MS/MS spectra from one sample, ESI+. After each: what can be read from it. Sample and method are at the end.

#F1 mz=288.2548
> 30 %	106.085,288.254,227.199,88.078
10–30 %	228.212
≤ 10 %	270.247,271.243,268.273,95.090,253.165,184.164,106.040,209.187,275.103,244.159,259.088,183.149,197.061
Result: [M+H]+ of C16H33NO3; a weak lead is Lauryl diethanolamide, CCCCCCCCCCCC(=O)N(CCO)CCO or something close to it. This scan alone may not settle the call. (p = 0.53). tR 313 s.
Possible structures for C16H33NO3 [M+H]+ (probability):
  Lauryl diethanolamide, CCCCCCCCCCCC(=O)N(CCO)CCO (0.53)
  not listed (0.47)
Assigned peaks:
  m/z 288.254 C16H34NO3+ precursor
  m/z 227.199 C14H27O2+
  m/z 106.085 C4H12NO2+

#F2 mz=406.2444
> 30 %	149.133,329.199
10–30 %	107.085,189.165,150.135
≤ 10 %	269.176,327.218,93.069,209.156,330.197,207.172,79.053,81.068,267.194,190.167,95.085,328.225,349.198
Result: Tentative composition C19H36NO8+. This scan alone may not settle the call. tR 314 s.

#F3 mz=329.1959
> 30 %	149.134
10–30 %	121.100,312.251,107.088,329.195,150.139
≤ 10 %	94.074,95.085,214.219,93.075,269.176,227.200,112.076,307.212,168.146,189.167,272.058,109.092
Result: Ion formula C17H29O6+; adduct and structure open. This scan alone may not settle the call. tR 314 s.

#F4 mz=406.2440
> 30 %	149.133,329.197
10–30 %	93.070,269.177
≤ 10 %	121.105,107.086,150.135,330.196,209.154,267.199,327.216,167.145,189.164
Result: C19H36NO8+; most likely C19H32O8 as [M+NH4]+. No structure assigned. tR 314 s.

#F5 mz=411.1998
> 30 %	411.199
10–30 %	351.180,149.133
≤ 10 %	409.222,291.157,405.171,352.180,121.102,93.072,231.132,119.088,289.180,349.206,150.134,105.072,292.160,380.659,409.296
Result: Ion formula C19H32NaO8+; adduct and structure open. This scan alone may not settle the call. (p = 0.93). tR 315 s.
Assigned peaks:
  m/z 411.199 C19H32NaO8+ precursor
  m/z 351.180 C19H27O6+
  m/z 289.180 C18H25O3+
  m/z 149.133 C11H17+
  m/z 121.102 C9H13+

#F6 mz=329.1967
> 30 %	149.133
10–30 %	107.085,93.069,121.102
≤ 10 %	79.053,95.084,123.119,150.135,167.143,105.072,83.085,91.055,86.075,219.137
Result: C17H29O6+; most likely C17H28O6 as [M+H]+. No structure assigned. Class: Carboxylic acids and derivatives. (p = 0.87). tR 315 s.
Assigned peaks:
  m/z 167.143 C11H19O+
  m/z 149.133 C11H17+
  m/z 107.085 C8H11+
  m/z 95.084 C7H11+
  m/z 93.069 C7H9+
  m/z 83.085 C6H11+

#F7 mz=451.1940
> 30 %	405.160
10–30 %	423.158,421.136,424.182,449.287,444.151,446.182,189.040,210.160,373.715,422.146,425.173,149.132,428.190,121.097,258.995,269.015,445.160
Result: Mass differences fit HCN to 424.182. By mass alone: 149.132 C11H17+. tR 315 s.

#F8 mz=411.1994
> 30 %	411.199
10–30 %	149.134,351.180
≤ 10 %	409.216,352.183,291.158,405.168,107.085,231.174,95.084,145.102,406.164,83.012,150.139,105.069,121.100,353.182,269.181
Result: Tentative composition C19H32NaO8+. This scan alone may not settle the call. tR 316 s.

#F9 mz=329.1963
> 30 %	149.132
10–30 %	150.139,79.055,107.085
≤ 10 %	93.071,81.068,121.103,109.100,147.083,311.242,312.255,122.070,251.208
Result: C17H29O6+; most likely C17H28O6 as [M+H]+. No structure assigned. This scan alone may not settle the call. (p = 0.88). tR 316 s.
Assigned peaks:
  m/z 149.132 C11H17+
  m/z 107.085 C8H11+

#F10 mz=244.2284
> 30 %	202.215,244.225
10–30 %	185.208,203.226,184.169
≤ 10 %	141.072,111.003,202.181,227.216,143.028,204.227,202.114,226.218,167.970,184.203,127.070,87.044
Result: Ion formula C14H30NO2+; adduct and structure open. This scan alone may not settle the call. (p = 0.93). tR 316 s.
Assigned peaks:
  m/z 244.225 C14H30NO2+ precursor
  m/z 202.215 C12H28NO+
  m/z 184.169 C11H22NO+
  m/z 87.044 C4H7O2+

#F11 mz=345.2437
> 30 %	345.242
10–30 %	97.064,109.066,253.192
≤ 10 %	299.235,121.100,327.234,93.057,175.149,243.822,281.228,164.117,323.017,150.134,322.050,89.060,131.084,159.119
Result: Ion formula C22H33O3+; adduct and structure open. tR 316 s.

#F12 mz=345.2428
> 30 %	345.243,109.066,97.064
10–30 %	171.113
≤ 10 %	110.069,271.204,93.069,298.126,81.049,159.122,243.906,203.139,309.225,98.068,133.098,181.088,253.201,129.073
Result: Ion formula C22H33O3+; adduct and structure open. tR 317 s.

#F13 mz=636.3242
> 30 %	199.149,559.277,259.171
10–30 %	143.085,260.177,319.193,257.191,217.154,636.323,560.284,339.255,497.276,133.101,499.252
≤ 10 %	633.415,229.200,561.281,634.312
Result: Tentative composition C29H50NO14+. Another ion of the same compound would help confirm this. (p = 0.57). tR 317 s.
Assigned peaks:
  m/z 636.323 C29H50NO14+ precursor
  m/z 560.284 C27H44O12+•
  m/z 559.277 C27H43O12+
  m/z 499.252 C25H39O10+
  m/z 497.276 C26H41O9+
  m/z 339.255 C23H33NO+•
  m/z 319.193 C22H25NO+•
  m/z 257.191 C18H25O+
  m/z 199.149 C15H19+
  m/z 143.085 C11H11+
  m/z 133.101 C10H13+

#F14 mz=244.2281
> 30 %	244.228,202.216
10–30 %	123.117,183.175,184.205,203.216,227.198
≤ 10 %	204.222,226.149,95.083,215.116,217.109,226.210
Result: C14H30NO2+; most likely C14H29NO2 as [M+H]+. No structure assigned. This scan alone may not settle the call. (p = 0.80). tR 317 s.
Assigned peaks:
  m/z 244.228 C14H30NO2+ precursor
  m/z 202.216 C12H28NO+
  m/z 184.205 C12H26N+
  m/z 183.175 C12H23O+
  m/z 123.117 C9H15+

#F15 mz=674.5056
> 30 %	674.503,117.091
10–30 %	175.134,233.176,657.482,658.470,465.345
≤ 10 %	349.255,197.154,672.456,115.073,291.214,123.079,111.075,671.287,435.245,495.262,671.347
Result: Tentative composition C33H72NO12+. This scan alone may not settle the call. tR 318 s.

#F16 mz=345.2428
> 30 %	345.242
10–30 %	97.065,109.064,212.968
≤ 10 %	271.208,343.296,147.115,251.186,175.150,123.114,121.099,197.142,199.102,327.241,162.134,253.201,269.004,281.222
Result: Ion formula C22H33O3+; adduct and structure open. tR 318 s.

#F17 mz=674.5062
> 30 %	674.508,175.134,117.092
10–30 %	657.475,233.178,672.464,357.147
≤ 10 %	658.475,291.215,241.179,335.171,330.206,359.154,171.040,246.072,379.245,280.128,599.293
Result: Tentative composition C33H72NO12+. This scan alone may not settle the call. (p = 0.73). tR 318 s.
Assigned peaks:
  m/z 674.508 C33H72NO12+ precursor
  m/z 658.475 C32H68NO12+
  m/z 657.475 C33H69O12+
  m/z 359.154 C13H27O11+
  m/z 335.171 C15H27O8+
  m/z 330.206 C20H28NO3+
  m/z 291.215 C15H31O5+
  m/z 246.072 C10H14O7+•
  m/z 241.179 C14H25O3+
  m/z 233.178 C15H23NO+•
  m/z 175.134 C9H19O3+
  m/z 117.092 C6H13O2+

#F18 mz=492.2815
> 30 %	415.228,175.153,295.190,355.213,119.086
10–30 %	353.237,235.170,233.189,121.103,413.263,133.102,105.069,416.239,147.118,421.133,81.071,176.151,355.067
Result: Tentative composition C30H36F2N3O+. tR 319 s.

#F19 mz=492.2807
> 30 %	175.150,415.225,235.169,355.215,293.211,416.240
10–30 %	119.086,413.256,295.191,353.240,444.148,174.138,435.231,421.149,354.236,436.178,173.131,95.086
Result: Tentative composition C30H36F2N3O+. This scan alone may not settle the call. (p = 0.80). tR 319 s.
Assigned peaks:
  m/z 416.240 C28H31FNO+
  m/z 413.256 C28H33N2O+
  m/z 355.215 C25H27N2+
  m/z 354.236 C19H30F2N3O+
  m/z 295.191 C20H25NO+•
  m/z 175.150 C10H20FO+
  m/z 173.131 C13H17+

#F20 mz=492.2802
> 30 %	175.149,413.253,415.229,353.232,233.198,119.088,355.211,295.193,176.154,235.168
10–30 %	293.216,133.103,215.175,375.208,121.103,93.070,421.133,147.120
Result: Tentative composition C30H36F2N3O+. This scan alone may not settle the call. (p = 0.80). tR 320 s.
Assigned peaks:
  m/z 415.229 C28H30FNO+•
  m/z 375.208 C24H26FN3+•
  m/z 355.211 C23H27F2N+•
  m/z 295.193 C20H25NO+•
  m/z 235.168 C13H21N3O+•
  m/z 175.149 C10H20FO+
  m/z 133.103 C7H14FO+
  m/z 121.103 C6H14FO+

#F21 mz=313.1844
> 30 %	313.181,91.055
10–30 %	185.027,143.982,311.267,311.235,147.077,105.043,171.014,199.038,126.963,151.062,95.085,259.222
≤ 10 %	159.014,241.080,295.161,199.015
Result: Tentative composition C17H29O3S+. This scan alone may not settle the call. tR 320 s.

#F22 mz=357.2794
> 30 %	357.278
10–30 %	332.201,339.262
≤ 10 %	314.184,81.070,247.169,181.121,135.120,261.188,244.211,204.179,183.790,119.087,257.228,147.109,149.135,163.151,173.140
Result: Ion formula C24H37O2+; adduct and structure open. This scan alone may not settle the call. tR 322 s.

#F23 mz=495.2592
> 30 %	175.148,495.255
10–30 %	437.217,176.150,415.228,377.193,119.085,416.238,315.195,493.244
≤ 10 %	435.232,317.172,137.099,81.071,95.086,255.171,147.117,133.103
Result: Tentative composition C26H39O9+. (p = 0.83). tR 325 s.
Assigned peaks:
  m/z 495.255 C26H39O9+ precursor
  m/z 437.217 C23H33O8+
  m/z 416.238 C21H36O8+•
  m/z 377.193 C21H29O6+
  m/z 315.195 C20H27O3+
  m/z 175.148 C13H19+
  m/z 147.117 C11H15+
  m/z 119.085 C9H11+
  m/z 95.086 C7H11+

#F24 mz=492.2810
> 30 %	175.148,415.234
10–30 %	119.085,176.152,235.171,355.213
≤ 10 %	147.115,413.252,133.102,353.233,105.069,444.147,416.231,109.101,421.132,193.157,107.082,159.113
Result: C23H42NO10+; most likely C23H38O10 as [M+NH4]+. No structure assigned. (p = 0.85). tR 326 s.
Possible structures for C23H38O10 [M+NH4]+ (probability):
  (4,6,7,9-tetraacetyloxy-5-propyldecan-2-yl) acetate, CCCC(C(CC(C)OC(C)=O)OC(C)=O)C(OC(C)=O)C(CC(C)OC(C)=O)OC(C)=O (0.09)
  CCCC(CC(CC(CC(CC(C)OC(C)=O)OC(C)=O)OC(C)=O)OC(C)=O)OC(C)=O (in silico) (0.05)
  not listed (0.86)
Assigned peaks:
  m/z 415.234 C21H35O8+
  m/z 413.252 C22H37O7+
  m/z 355.213 C22H29NO3+•
  m/z 353.233 C20H33O5+
  m/z 193.157 C13H21O+
  m/z 175.148 C13H19+
  m/z 133.102 C10H13+
  m/z 119.085 C9H11+
  m/z 109.101 C8H13+
  m/z 105.069 C8H9+

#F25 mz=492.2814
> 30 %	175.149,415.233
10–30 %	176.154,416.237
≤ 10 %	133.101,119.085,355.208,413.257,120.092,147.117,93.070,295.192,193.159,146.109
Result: Tentative composition C23H42NO10+. This scan alone may not settle the call. tR 326 s.

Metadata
Organism: Homo sapiens
Mass spectrometer: maXis impact HD
Run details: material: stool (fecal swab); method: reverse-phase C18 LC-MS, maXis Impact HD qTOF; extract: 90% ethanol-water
Data set: American Gut Phase 1 - Metabolomics
